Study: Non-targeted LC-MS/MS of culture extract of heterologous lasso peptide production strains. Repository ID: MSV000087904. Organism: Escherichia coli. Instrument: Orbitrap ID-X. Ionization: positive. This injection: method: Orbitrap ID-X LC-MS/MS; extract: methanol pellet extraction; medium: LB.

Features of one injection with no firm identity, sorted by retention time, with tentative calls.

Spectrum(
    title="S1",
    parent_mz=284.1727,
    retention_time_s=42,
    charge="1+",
    data=[(70.065,2),(83.060,4),(84.044,1),(84.081,27,"C5H10N+"),(86.096,2),(93.044,2),(95.060,2),(110.071,100,"C5H8N3+"),(129.102,6,"C6H13N2O+"),(130.065,1),(130.086,4),(147.113,2),(156.077,25,"C6H10N3O2+"),(266.162,1)]
)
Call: [M+H]+ of C12H21N5O3; a weak lead is Histidinyl-Lysine, NCCCCC(NC(=O)C(N)Cc1c[nH]cn1)C(=O)O or something close to it. Likely class: Carboxylic acids and derivatives. Estimated probability 0.51.
Candidates for C12H21N5O3 [M+H]+, with the chance of each: 33% Histidinyl-Lysine, NCCCCC(NC(=O)C(N)Cc1c[nH]cn1)C(=O)O | 14% lysylhistidine, NCCCCC(N)C(=O)NC(Cc1cnc[nH]1)C(=O)O | 53% something else

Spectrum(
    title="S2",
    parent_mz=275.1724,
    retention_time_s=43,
    data=[(56.049,2),(70.065,2),(72.081,1),(83.060,8,"C4H7N2+"),(84.044,8,"C4H6NO+"),(84.081,100,"C5H10N+"),(101.071,2),(101.107,3),(110.071,16,"C5H8N3+"),(112.076,1),(120.056,1),(123.055,2),(129.066,3),(129.102,26,"C6H13N2O+"),(130.050,5,"C5H8NO3+"),(130.086,7,"C6H12NO2+"),(147.077,3),(147.113,3),(157.097,1),(202.109,2),(257.161,1),(258.146,2)]
)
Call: [M+H]+ of C11H22N4O4; a weak lead is Lys-Gln, NCCCCC(N)C(=O)NC(CCC(N)=O)C(=O)O or something close to it. Likely class: Carboxylic acids and derivatives. Estimated probability 0.59.
Candidates for C11H22N4O4 [M+H]+, with the chance of each: 59% Lys-Gln, NCCCCC(N)C(=O)NC(CCC(N)=O)C(=O)O | 41% something else

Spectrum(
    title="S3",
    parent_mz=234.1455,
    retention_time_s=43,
    data=[(56.049,2),(60.044,17,"C2H6NO+"),(84.081,100,"C5H10N+"),(85.065,1),(101.107,2),(129.102,19,"C6H13N2O+"),(130.086,16,"C6H12NO2+"),(147.113,7,"C6H15N2O2+"),(234.146,1,"precursor")]
)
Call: Likely Seryl-lysine, NCCCCC(NC(=O)C(N)CO)C(=O)O or a close isomer (C9H19N3O4, [M+H]+). Likely class: Carboxylic acids and derivatives. Estimated probability 0.78.
Candidates for C9H19N3O4 [M+H]+, with the chance of each: 78% Seryl-lysine, NCCCCC(NC(=O)C(N)CO)C(=O)O | 22% something else

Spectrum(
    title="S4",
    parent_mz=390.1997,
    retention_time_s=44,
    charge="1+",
    data=[(70.065,3),(84.044,5,"C4H6NO+"),(84.081,100,"C5H10N+"),(85.065,2),(86.096,2),(101.107,4),(102.055,2),(110.071,4,"C5H8N3+"),(129.102,77,"C6H13N2O+"),(130.086,8,"C6H12NO2+"),(133.061,3),(139.086,2),(147.113,8,"C6H15N2O2+"),(156.077,4,"C6H10N3O2+"),(175.120,1),(181.061,2),(191.077,1),(198.088,2),(209.057,1),(209.093,1),(222.124,3),(226.083,3),(226.120,3),(227.067,5,"C9H11N2O5+"),(235.120,4),(240.135,14),(241.119,2),(244.094,5),(244.129,1),(258.146,3),(258.180,2),(262.106,1),(262.139,2),(372.191,1),(373.174,2),(390.203,6,"precursor")]
)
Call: [M+H]+ of C15H27N5O7; a weak lead is Lys-Asn-Glu, NCCCCC(N)C(=O)NC(CC(N)=O)C(=O)NC(CCC(=O)O)C(=O)O or something close to it. Estimated probability 0.51.

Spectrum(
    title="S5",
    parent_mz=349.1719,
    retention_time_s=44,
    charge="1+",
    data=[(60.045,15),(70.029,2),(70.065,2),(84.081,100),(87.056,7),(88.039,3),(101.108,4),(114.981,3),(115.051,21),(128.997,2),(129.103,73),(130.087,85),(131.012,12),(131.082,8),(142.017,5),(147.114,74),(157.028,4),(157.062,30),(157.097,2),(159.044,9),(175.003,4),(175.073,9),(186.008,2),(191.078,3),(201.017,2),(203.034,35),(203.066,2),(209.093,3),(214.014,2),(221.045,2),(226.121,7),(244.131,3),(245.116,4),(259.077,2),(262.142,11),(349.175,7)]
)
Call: Low-mass fragments fit 87.056 C3H7N2O+, 84.081 C5H10N+, 60.045 C2H6NO+. Formula: undetermined. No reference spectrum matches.

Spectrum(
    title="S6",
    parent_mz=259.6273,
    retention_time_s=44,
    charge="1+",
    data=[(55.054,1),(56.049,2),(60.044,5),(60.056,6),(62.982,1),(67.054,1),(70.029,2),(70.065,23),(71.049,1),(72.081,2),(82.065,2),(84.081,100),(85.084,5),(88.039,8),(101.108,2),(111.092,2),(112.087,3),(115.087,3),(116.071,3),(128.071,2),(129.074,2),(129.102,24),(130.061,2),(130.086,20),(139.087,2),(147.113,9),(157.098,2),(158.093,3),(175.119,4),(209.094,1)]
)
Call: Formula: undetermined. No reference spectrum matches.

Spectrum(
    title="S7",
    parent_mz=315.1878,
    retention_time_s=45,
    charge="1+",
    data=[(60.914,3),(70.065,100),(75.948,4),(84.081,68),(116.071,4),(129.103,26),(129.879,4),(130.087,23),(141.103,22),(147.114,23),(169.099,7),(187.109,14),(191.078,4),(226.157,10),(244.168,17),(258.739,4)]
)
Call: Low-mass fragments fit 84.081 C5H10N+, 70.065 C4H8N+. Formula: undetermined. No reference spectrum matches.

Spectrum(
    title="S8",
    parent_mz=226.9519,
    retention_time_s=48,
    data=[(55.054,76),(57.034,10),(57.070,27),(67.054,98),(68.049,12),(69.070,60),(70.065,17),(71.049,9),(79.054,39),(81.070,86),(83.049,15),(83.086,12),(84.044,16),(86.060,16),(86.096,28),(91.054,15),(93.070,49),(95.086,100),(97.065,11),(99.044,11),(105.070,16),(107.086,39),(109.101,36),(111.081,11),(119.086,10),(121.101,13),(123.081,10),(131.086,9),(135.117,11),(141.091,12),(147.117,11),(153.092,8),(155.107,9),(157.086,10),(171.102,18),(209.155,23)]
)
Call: Formula: undetermined. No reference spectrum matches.

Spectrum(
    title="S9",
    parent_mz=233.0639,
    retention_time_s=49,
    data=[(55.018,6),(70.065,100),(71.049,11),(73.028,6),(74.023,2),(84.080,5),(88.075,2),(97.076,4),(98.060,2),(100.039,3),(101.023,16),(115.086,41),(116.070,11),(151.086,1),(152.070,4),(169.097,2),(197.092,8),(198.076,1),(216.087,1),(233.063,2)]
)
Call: Low-mass fragments fit 101.023 C4H5O3+, 73.028 C3H5O2+, 71.049 C4H7O+, 70.065 C4H8N+, 55.018 C3H3O+. Formula: undetermined. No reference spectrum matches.

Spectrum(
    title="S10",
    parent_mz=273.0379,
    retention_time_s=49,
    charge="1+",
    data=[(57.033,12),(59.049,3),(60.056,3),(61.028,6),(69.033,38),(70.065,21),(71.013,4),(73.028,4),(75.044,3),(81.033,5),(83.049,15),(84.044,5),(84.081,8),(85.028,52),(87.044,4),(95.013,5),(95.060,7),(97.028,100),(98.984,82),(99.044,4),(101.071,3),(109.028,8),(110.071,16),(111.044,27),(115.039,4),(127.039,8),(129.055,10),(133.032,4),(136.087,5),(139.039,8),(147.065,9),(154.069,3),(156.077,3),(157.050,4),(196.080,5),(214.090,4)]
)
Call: Low-mass fragments fit 147.065 C6H11O4+, 139.039 C7H7O3+, 136.087 C7H10N3+, 129.055 C6H9O3+, 127.039 C6H7O3+, 111.044 C6H7O2+, 110.071 C5H8N3+, 109.028 C6H5O2+, 97.028 C5H5O2+, 95.060 C5H7N2+, 85.028 C4H5O2+, 83.049 C5H7O+, 81.033 C5H5O+, 70.065 C4H8N+, 69.033 C4H5O+, 61.028 C2H5O2+, 57.033 C3H5O+. Formula: undetermined. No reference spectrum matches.

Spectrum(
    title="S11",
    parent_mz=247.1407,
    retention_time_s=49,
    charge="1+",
    data=[(55.054,6,"C4H7+"),(57.034,14,"C3H5O+"),(58.065,5,"C3H8N+"),(60.056,7),(67.054,6,"C5H7+"),(69.034,88,"C4H5O+"),(70.065,100,"C4H8N+"),(71.013,6,"C3H3O2+"),(71.049,8,"C4H7O+"),(72.081,8,"C4H10N+"),(73.029,6,"C3H5O2+"),(75.044,4),(81.034,22,"C5H5O+"),(83.050,10,"C5H7O+"),(84.045,5,"C4H6NO+"),(84.081,43,"C5H10N+"),(85.029,13,"C4H5O2+"),(85.085,4),(86.097,4,"C5H12N+"),(95.050,4,"C6H7O+"),(97.029,20,"C5H5O2+"),(98.985,68),(99.045,25,"C5H7O2+"),(103.039,5,"C4H7O3+"),(110.072,15,"C5H8N3+"),(114.067,4),(115.087,8,"C5H11N2O+"),(116.071,26,"C5H10NO2+"),(118.087,4,"C5H12NO2+"),(129.103,5),(130.087,4,"C6H12NO2+"),(132.078,9,"C4H10N3O2+"),(139.040,5),(142.087,6),(158.093,4,"C6H12N3O2+"),(159.077,5)]
)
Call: Tentative composition C9H19N4O4+. The call may need more than this one scan. Estimated probability 0.62.

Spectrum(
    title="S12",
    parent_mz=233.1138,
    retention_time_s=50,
    data=[(55.018,6,"C3H3O+"),(70.065,100,"C4H8N+"),(71.049,11,"C4H7O+"),(73.028,5,"C3H5O2+"),(74.023,2),(84.080,2),(88.075,2),(97.076,4),(98.060,2),(100.039,3),(101.023,15,"C4H5O3+"),(115.086,40,"C5H11N2O+"),(116.070,11,"C5H10NO2+"),(151.086,1),(152.070,4,"C8H10NO2+"),(169.097,2),(197.092,8,"C9H13N2O3+"),(198.076,1)]
)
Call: [M+H]+ of C9H16N2O5; best candidate, uncertain: N2-Succinyl-ornithine, NCCCC(NC(=O)CCC(=O)O)C(=O)O. Likely class: Carboxylic acids and derivatives. Estimated probability 0.67.
Candidates for C9H16N2O5 [M+H]+, with the chance of each: 67% N2-Succinyl-ornithine, NCCCC(NC(=O)CCC(=O)O)C(=O)O | 33% something else

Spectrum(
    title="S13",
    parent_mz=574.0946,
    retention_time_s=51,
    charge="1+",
    data=[(97.028,10,"C5H5O2+"),(136.061,100,"C5H6N5+"),(232.083,4),(348.070,14),(428.037,7,"C10H16N5O10P2+")]
)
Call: C16H26N5O14P2+; most likely C16H25N5O14P2 as [M+H]+. No structure assigned. Likely class: Purine nucleotides. Estimated probability 1.00.
Candidates for C16H25N5O14P2 [M+H]+, with the chance of each: 17% CC1OC(OP(=O)(O)OP(=O)(O)OCC2OC(n3cnc4c(N)ncnc43)C(O)C2O)C(O)C(O)C1O | 4% CC(OP(=O)(OCC1OC(n2cnc3c(N)ncnc32)C(O)C1O)OP(=O)(O)O)C(O)C(O)C(O)C=O | 79% something else

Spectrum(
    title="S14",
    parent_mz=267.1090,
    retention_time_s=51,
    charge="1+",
    data=[(56.050,1),(70.065,3),(81.045,1),(83.060,3),(84.044,23,"C4H6NO+"),(84.081,2),(93.045,2),(95.060,6,"C5H7N2+"),(110.071,100,"C5H8N3+"),(112.087,1),(122.071,1),(148.087,1),(156.077,26,"C6H10N3O2+"),(166.061,2),(176.082,19,"C9H10N3O+"),(204.077,2),(221.103,11,"C10H13N4O2+"),(249.098,5,"C11H13N4O3+"),(267.109,1,"precursor")]
)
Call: [M+H]+ of C11H14N4O4; a weak lead is O=C1CCC(C(=O)NC(Cc2cnc[nH]2)C(=O)O)N1 or something close to it. Likely class: Carboxylic acids and derivatives. Estimated probability 0.63.
Candidates for C11H14N4O4 [M+H]+, with the chance of each: 63% O=C1CCC(C(=O)NC(Cc2cnc[nH]2)C(=O)O)N1 | 37% something else

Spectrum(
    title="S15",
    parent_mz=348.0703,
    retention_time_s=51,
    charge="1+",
    data=[(70.065,1),(84.044,16,"C4H6NO+"),(84.081,3),(97.028,6,"C5H5O2+"),(102.055,15,"C4H8NO2+"),(110.060,2),(129.102,2),(130.050,8,"C5H8NO3+"),(136.062,100,"C5H6N5+ protonated adenine"),(138.055,1),(148.061,10,"C5H10NO4+"),(155.082,10,"C7H11N2O2+"),(173.092,15,"C7H13N2O3+"),(201.087,3),(241.083,1),(259.093,1)]
)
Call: [M+H]+ of C10H14N5O7P, probably adenosine 5'-monophosphate, Nc1ncnc2c1ncn2C1OC(COP(=O)(O)O)C(O)C1O. Likely class: Purine nucleotides. Estimated probability 0.82.
Candidates for C10H14N5O7P [M+H]+, with the chance of each: 82% adenosine 5'-monophosphate, Nc1ncnc2c1ncn2C1OC(COP(=O)(O)O)C(O)C1O | 18% something else

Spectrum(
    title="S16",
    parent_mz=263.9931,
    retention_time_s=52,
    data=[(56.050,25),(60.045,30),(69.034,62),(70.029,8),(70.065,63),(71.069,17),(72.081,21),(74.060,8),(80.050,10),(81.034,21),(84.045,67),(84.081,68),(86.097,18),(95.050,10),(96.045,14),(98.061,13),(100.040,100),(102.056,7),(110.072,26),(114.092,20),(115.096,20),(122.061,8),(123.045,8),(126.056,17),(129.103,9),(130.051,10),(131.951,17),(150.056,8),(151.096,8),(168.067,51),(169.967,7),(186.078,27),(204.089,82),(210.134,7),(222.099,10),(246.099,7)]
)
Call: Reads as inorganic or metal-containing ion. This scan alone may not settle the call. Estimated probability 0.78.
